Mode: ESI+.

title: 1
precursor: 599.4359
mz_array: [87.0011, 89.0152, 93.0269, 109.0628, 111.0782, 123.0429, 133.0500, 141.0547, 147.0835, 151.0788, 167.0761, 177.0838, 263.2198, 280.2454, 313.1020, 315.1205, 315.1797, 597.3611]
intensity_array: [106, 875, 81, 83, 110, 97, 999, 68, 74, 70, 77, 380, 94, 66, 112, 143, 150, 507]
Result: Low-mass fragments fit 141.0547 C7H9O3+, 133.0500 C5H9O4+. No confident formula. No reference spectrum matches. Elutes at 202 s.

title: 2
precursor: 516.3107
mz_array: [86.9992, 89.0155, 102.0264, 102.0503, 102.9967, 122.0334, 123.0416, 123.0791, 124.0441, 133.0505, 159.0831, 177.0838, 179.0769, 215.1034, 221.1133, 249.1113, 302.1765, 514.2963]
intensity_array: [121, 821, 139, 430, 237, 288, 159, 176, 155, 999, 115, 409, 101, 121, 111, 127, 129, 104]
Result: Low-mass fragments fit 133.0505 C6H5N4+. No confident formula. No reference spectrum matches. Elutes at 157 s.

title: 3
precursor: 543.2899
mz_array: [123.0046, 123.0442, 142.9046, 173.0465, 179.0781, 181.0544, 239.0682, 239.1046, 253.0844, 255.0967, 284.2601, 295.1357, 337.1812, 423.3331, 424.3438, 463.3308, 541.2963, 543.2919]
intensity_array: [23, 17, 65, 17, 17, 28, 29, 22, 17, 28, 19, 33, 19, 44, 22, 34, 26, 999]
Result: Neutral losses: SO3 to 463.3308. No confident formula. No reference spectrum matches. Elutes at 384 s.

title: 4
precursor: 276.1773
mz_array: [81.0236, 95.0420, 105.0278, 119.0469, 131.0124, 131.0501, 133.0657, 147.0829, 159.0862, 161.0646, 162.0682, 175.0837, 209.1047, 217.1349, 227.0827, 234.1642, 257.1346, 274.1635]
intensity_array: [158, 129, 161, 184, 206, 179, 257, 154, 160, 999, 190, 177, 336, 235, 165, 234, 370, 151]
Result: No confident formula. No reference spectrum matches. Elutes at 200 s.

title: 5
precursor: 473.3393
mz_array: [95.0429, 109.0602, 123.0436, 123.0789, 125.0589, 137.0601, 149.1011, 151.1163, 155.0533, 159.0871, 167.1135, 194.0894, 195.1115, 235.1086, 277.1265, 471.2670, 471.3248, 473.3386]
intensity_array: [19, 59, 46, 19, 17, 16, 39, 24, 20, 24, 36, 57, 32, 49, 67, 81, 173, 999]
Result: Low-mass fragments fit 137.0601 C8H9O2+. No confident formula. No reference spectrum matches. Elutes at 226 s.

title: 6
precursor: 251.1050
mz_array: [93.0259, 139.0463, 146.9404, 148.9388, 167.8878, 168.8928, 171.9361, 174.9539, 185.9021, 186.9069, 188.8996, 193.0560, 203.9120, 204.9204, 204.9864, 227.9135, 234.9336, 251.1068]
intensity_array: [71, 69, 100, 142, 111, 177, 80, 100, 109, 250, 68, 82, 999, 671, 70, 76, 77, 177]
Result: Likely inorganic or metal-containing ion. Estimated probability 0.80. Elutes at 586 s.

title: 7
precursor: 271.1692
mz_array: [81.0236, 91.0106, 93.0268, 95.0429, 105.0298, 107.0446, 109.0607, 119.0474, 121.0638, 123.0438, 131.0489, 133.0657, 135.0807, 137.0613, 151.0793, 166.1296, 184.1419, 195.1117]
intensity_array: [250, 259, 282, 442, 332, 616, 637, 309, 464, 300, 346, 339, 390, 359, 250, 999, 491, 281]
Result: Low-mass fragments fit 135.0807 C9H11O+. No confident formula. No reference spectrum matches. Elutes at 185 s.

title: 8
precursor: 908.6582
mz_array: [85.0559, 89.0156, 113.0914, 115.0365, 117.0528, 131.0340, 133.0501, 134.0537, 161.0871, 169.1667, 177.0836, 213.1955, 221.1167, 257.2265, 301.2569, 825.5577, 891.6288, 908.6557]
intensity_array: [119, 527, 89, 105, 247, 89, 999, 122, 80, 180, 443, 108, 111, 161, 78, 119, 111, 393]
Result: Neutral losses: NH3 to 891.6288. Low-mass fragments fit 131.0340 C5H7O4+. No confident formula. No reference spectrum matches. Elutes at 219 s.

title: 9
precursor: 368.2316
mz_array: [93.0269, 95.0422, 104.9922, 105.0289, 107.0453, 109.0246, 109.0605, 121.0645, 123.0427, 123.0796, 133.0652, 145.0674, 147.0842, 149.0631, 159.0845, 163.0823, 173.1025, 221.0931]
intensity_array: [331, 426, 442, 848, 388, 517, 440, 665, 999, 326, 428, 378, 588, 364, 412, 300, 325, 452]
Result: Low-mass fragments fit 121.0645 C8H9O+. No confident formula. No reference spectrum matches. Elutes at 178 s.

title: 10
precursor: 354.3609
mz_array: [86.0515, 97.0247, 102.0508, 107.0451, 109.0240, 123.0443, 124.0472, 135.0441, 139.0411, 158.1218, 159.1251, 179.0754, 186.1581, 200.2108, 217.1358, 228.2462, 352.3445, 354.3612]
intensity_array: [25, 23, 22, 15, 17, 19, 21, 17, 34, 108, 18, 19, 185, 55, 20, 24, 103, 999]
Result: No confident formula. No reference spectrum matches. Elutes at 297 s.

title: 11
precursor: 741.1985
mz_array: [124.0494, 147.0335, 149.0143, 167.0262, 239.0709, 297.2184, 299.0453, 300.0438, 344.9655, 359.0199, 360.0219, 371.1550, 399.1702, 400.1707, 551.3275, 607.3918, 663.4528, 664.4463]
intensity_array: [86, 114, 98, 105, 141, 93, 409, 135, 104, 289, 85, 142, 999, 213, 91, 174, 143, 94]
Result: No confident formula. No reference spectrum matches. Elutes at 297 s.

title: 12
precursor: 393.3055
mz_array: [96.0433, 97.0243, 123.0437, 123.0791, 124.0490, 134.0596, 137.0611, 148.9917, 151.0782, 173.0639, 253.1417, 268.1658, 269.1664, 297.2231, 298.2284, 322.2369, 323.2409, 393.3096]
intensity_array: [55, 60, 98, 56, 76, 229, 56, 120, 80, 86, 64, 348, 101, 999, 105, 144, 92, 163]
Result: Low-mass fragments fit 134.0596 C8H8NO+. No confident formula. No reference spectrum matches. Elutes at 297 s.

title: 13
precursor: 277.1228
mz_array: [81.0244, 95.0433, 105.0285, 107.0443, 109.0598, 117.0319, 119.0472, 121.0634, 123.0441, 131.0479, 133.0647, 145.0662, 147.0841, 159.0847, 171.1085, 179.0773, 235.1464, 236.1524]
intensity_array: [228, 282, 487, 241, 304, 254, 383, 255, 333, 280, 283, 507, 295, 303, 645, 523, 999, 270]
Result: No confident formula. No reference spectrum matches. Elutes at 184 s.

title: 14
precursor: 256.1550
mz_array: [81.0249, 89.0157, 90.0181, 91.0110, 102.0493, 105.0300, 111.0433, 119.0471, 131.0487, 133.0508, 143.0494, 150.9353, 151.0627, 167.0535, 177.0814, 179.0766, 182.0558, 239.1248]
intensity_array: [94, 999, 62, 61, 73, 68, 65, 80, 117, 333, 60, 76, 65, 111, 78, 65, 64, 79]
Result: Low-mass fragments fit 133.0508 C6H5N4+. No confident formula. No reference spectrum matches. Elutes at 87 s.

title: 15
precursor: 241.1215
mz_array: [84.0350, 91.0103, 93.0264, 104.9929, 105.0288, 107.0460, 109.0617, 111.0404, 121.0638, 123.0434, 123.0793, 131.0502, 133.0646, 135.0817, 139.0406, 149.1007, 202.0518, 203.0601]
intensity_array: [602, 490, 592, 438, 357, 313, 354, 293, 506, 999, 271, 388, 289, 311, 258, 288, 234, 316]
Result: Possibly a dimer of the ion at 121.0638. No confident formula. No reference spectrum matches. Elutes at 174 s.

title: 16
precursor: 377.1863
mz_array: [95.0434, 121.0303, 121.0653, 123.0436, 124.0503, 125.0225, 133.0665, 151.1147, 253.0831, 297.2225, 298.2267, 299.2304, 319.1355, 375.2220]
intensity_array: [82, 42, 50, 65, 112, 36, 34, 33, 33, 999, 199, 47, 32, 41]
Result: Low-mass fragments fit 124.0503 C5H6N3O+, 121.0653 C8H9O+. No confident formula. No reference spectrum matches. Elutes at 299 s.

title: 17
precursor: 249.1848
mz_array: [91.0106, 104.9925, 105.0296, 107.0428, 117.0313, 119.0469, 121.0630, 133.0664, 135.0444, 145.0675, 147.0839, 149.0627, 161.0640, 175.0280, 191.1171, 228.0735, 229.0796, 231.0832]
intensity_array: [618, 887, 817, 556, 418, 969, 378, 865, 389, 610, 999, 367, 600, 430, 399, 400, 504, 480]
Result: No confident formula. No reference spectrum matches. Elutes at 186 s.

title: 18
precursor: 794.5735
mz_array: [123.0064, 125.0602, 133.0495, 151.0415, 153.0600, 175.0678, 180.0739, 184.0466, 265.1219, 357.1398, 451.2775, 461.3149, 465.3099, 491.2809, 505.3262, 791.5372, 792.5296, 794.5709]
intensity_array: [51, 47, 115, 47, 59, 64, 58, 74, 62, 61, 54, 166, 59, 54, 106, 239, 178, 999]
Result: Low-mass fragments fit 133.0495 C5H9O4+, 125.0602 C7H9O2+. No confident formula. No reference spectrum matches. Elutes at 253 s.

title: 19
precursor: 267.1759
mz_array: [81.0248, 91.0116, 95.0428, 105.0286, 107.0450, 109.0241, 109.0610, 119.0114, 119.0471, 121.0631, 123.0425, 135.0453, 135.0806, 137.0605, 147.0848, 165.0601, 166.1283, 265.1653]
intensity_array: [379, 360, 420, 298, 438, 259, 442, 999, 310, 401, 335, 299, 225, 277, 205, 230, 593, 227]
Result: Low-mass fragments fit 135.0806 C9H11O+. No confident formula. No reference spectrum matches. Elutes at 187 s.

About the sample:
MS platform: impact HD
Study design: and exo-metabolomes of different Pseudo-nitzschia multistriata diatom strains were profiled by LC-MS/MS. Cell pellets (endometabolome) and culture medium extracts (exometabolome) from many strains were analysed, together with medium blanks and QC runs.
Material: culture supernatant (exometabolome)
Extract: methanol; C18 solid phase extraction
Run type: medium control
Study: Pseudo-nitzschia multistriata
Keywords: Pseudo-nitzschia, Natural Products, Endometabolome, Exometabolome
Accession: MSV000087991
